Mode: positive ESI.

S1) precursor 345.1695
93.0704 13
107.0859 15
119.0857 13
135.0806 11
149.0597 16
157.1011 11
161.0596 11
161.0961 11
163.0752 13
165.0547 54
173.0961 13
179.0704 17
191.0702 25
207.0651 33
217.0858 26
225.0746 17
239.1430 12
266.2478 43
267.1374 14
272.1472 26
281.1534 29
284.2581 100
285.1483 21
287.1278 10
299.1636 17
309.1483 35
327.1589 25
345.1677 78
Precursor loses H2O to 327.1589, 2 H2O to 309.1483, C2H4O2 to 285.1483, CH2O2 + H2O to 281.1534. Fragments with one fitting formula: 157.1011 C12H13+, 135.0806 C9H11O+, 119.0857 C9H11+, 107.0859 C8H11+, 93.0704 C7H9+. Formula: undetermined. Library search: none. RT = 7.3 min

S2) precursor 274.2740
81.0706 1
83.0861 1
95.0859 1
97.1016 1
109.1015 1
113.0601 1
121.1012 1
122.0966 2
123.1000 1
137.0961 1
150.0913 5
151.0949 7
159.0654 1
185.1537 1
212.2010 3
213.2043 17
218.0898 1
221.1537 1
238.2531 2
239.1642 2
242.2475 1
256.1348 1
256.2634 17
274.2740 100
Precursor loses H2O to 256.2634. C16H36NO2+; most likely C16H35NO2 as [M+H]+. No structure assigned. RT = 7.4 min

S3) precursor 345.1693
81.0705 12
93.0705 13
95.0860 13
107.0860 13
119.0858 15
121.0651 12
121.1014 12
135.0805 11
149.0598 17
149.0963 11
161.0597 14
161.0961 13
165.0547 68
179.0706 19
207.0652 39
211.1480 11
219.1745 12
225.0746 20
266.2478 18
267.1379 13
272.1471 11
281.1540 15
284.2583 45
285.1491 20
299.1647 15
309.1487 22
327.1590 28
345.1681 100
Precursor loses H2O to 327.1590, 2 H2O to 309.1487, CH2O2 to 299.1647, C2H4O2 to 285.1491. Fragments with one fitting formula: 149.0963 C10H13O+, 121.1014 C9H13+, 121.0651 C8H9O+, 119.0858 C9H11+, 107.0860 C8H11+, 95.0860 C7H11+, 93.0705 C7H9+, 81.0705 C6H9+. Formula: undetermined. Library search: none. RT = 7.4 min

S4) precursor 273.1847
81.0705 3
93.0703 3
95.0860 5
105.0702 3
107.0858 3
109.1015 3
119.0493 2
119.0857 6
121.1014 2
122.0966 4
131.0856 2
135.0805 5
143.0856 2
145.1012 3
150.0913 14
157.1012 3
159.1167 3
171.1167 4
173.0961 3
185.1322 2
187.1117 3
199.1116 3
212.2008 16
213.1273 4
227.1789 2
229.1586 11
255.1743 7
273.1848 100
Precursor loses H2O to 255.1743, CH2O2 to 227.1789. The ion is C18H25O2+. RT = 7.4 min

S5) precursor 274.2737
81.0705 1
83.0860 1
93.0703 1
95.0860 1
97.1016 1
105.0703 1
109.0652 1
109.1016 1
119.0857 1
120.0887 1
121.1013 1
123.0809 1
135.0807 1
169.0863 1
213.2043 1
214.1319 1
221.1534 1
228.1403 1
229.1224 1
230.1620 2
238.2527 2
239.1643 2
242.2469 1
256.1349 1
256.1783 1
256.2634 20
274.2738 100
Precursor loses H2O to 256.2634. C16H36NO2+; most likely C16H35NO2 as [M+H]+. No structure assigned. RT = 7.5 min

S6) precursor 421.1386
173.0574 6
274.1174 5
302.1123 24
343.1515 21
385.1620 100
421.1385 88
Precursor loses HCl to 385.1620. C20H27ClNaO6+; most likely C20H27ClO6 as [M+Na]+. No structure assigned. RT = 7.6 min.
Possible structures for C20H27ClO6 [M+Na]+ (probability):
- CC(C)C1(O)C(Cl)C2OC23C2(C)CCC4=C(COC4=O)C2CCC3(O)C1O, p=20%
- CC(C)C1C(Cl)C2OC23C2(C)CC(O)C4C(=O)OCC4C2CC2OC23C1O, p=17%
- CC(C)C1C(Cl)C2OC23C2(C)CC(O)C4=C(COC4=O)C2CCC3(O)C1O, p=10%
- C=C1CCC(O)C2(C)C=CC(=O)C(C)C2C(O)C2(O)C(C)C(=O)OC2C1Cl, p=6%
- not listed, p=47%

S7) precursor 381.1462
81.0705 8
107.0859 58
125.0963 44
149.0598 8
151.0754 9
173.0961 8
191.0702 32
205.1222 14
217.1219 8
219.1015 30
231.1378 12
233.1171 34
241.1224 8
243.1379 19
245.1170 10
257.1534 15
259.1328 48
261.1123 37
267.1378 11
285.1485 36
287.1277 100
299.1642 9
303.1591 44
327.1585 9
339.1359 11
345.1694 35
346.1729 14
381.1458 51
Precursor loses HCl to 345.1694, C2H2O to 339.1359. Fragments with one fitting formula: 125.0963 C8H13O+, 107.0859 C8H11+. Tentative formulas, best first: C19H26O6P+, score 0.27. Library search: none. RT = 7.6 min

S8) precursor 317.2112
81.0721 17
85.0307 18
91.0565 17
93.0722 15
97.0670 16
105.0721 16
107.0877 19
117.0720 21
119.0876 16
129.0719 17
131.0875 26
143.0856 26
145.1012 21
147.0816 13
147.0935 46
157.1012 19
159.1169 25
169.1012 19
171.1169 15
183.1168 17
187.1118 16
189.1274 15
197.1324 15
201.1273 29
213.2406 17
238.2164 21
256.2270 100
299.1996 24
The ion is C20H29O3+. RT = 7.6 min

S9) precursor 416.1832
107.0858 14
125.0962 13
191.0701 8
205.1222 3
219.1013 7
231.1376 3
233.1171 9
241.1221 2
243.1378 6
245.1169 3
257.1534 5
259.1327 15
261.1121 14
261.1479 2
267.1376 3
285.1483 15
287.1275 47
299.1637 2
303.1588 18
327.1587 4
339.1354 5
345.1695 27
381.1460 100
Precursor loses H2O + NH3 to 381.1460. C20H31ClNO6+; most likely C20H27ClO6 as [M+NH4]+. No structure assigned. Another ion of the same compound would help confirm this. RT = 7.6 min

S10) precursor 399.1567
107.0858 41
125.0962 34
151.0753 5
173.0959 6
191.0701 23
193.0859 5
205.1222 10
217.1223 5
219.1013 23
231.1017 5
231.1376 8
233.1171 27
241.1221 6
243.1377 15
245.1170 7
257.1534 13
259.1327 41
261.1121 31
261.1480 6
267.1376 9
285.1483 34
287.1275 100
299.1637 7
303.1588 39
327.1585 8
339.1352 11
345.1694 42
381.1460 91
Reads as calcium adduct ion (CaC17H29NO7+). RT = 7.6 min

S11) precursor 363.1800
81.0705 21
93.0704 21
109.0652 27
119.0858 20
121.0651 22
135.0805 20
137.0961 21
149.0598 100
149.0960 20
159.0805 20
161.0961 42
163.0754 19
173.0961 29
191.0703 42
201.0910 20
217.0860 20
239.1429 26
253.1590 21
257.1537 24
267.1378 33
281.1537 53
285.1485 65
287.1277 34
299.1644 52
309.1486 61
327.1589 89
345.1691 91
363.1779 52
Precursor loses H2O to 345.1691, 2 H2O to 327.1589, 3 H2O to 309.1486, CH2O2 + H2O to 299.1644. Fragments with one fitting formula: 161.0961 C11H13O+, 149.0960 C10H13O+, 137.0961 C9H13O+, 121.0651 C8H9O+, 119.0858 C9H11+, 109.0652 C7H9O+, 93.0704 C7H9+, 81.0705 C6H9+. Formula: undetermined. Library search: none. RT = 7.7 min

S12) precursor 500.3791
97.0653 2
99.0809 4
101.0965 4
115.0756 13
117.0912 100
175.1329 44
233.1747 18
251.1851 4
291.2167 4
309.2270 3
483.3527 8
Assigned ions: 233.1747 C12H25O4+, 175.1329 C9H19O3+, 117.0912 C6H13O2+. [M+NH4]+ of C24H50O9, probably PPG (8), CC(O)COC(C)COC(C)COC(C)COC(C)COC(C)COC(C)COC(C)CO. RT = 7.8 min.
Possible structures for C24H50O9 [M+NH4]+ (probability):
- PPG (8), CC(O)COC(C)COC(C)COC(C)COC(C)COC(C)COC(C)COC(C)CO, p=77%
- OCCCOCCCOCCCOCCCOCCCOCCCOCCCOCCCO, p=5%
- CC(O)COC(C)COC(C)COC(C)COCC(C)OCC(C)OCC(C)OCC(C)O, p=4%
- not listed, p=14%

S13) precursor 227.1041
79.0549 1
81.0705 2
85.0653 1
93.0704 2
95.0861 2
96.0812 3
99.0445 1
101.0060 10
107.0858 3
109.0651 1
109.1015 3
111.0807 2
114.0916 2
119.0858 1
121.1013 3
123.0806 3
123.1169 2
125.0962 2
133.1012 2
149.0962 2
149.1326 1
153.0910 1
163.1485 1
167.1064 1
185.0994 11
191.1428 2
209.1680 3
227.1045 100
The ion is C13H16NaO2+. Another ion of the same compound would help confirm this. RT = 7.8 min

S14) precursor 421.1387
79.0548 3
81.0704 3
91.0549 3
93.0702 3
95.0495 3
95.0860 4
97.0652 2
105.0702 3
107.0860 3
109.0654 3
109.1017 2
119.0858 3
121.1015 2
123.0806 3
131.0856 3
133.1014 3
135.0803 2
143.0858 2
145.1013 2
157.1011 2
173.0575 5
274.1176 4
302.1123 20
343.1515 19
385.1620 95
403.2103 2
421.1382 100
Precursor loses HCl to 385.1620. Assigned ions: 385.1620 C20H26NaO6+, 343.1515 C18H24NaO5+, 173.0575 C9H10NaO2+. C20H27ClNaO6+; most likely C20H27ClO6 as [M+Na]+. No structure assigned. RT = 7.8 min.
Possible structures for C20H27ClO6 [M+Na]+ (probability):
- CC(C)C1(O)C(Cl)C2OC23C2(C)CCC4=C(COC4=O)C2CCC3(O)C1O, p=20%
- CC(C)C1C(Cl)C2OC23C2(C)CC(O)C4C(=O)OCC4C2CC2OC23C1O, p=17%
- CC(C)C1C(Cl)C2OC23C2(C)CC(O)C4=C(COC4=O)C2CCC3(O)C1O, p=10%
- C=C1CCC(O)C2(C)C=CC(=O)C(C)C2C(O)C2(O)C(C)C(=O)OC2C1Cl, p=6%
- not listed, p=47%

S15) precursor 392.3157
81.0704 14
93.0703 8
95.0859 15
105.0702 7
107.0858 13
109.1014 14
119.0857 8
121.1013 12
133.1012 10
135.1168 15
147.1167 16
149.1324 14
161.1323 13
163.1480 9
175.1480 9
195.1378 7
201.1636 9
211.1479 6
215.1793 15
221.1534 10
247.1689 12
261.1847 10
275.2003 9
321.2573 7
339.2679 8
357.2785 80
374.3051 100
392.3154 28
Precursor loses H2O to 374.3051, H2O + NH3 to 357.2785. Peaks explained: 374.3051 C24H40NO2+, 357.2785 C24H37O2+, 215.1793 C16H23+, 147.1167 C11H15+, 135.1168 C10H15+, 95.0859 C7H11+. Tentatively CC(CCC(=O)O)C1CCC2C3C(O)CC4CC(N)CCC4(C)C3CCC12C or a related isomer (C24H41NO3, [M+H]+). Likely class: Steroids and steroid derivatives. RT = 7.8 min.
Possible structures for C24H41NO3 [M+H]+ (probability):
- CC(CCC(=O)O)C1CCC2C3C(O)CC4CC(N)CCC4(C)C3CCC12C, p=12%
- CC(CCC(=O)O)C1CCC2C3CCC4CC(N)CCC4(C)C3CC(O)C12C, p=8%
- not listed, p=80%

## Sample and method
Study organism: Lingulodinium
MS platform: Q Exactive
Study design: Environmental metabolomics of seawater dissolved organic matter and sea spray aerosol collected during a spring dinoflagellate red tide at a coastal pier. Samples were taken on successive days to follow changes over the bloom.
Material: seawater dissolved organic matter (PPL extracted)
Method: positive mode
Setting: coastal pier, red tide bloom
Dataset: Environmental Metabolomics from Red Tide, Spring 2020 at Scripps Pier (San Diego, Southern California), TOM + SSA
